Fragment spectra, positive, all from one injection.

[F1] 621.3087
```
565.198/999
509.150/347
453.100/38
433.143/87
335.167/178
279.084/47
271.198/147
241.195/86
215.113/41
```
Ion formula C33H51O7P2+; adduct and structure open. This scan alone may not settle the call. Some main peaks are unassigned, so the spectrum may be mixed. Eluted at 12.1 min.

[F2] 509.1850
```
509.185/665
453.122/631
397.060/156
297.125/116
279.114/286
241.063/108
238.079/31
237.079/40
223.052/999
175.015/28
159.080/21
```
Likely metal adduct ion. (p = 0.66). Eluted at 12.2 min.

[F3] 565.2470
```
565.247/316 C29H43O7P2+ precursor
509.185/999 C25H35O7P2+ loss of C4H8
453.122/585 C21H27O7P2+ loss of C8H16
397.060/116 C17H19O7P2+ loss of C12H24
377.091/100 C15H23O7P2+ loss of C14H20
335.177/172
321.029/22
297.125/91 C15H22O4P+
279.114/614
271.206/358 C19H27O+
243.174/57 C17H23O+
241.063/79 C11H14O4P+
231.079/24
223.052/738
215.143/299 C15H19O+
213.164/66 C16H21+
205.041/26
197.132/25
193.041/63
175.016/31
159.080/97 C11H11O+
```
Ion formula probably C29H43O7P2+. (p = 0.58). Eluted at 12.0 min.

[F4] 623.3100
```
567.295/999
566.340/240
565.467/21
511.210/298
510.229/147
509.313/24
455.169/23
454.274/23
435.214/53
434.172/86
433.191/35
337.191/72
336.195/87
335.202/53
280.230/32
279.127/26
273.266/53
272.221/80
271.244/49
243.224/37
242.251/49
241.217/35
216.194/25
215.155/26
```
Ion formula probably C33H51O7P2+. The selected precursor is its M+2 isotope peak. (p = 0.52). Eluted at 12.2 min.

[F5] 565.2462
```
565.247/300 C29H43O7P2+ precursor
509.185/999 C25H35O7P2+ loss of C4H8
453.122/645 C21H27O7P2+ loss of C8H16
397.060/105 C17H19O7P2+ loss of C12H24
377.092/94 C15H23O7P2+ loss of C14H20
335.177/173
321.031/25
297.125/87 C15H22O4P+
279.114/624
271.206/334 C19H27O+
243.174/67 C17H23O+
241.195/20
241.063/83
231.077/35
223.052/773
215.143/296 C15H19O+
213.164/74 C16H21+
205.040/30
193.041/60
175.015/32
159.080/101 C11H11O+
147.117/29
```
Ion formula probably C29H43O7P2+. (p = 0.58). Eluted at 12.2 min.

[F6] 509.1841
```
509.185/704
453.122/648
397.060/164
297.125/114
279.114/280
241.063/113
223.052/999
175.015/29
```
Likely metal adduct ion. (p = 0.66). Eluted at 12.0 min.

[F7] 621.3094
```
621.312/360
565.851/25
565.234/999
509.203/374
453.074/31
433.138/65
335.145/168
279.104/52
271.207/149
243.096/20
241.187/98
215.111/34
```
Ion formula C33H51O7P2+; adduct and structure open. This scan alone may not settle the call. Some main peaks are unassigned, so the spectrum may be mixed. Eluted at 12.3 min.

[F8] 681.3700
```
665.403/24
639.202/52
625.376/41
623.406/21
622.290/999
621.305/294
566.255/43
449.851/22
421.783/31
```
Unknown. Eluted at 12.1 min.

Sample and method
Source: Homo sapiens
Acquired on: LTQ Velos ETD
Material: cerebrospinal fluid
Method: lipidomics LC-MS/MS positive mode
Clinical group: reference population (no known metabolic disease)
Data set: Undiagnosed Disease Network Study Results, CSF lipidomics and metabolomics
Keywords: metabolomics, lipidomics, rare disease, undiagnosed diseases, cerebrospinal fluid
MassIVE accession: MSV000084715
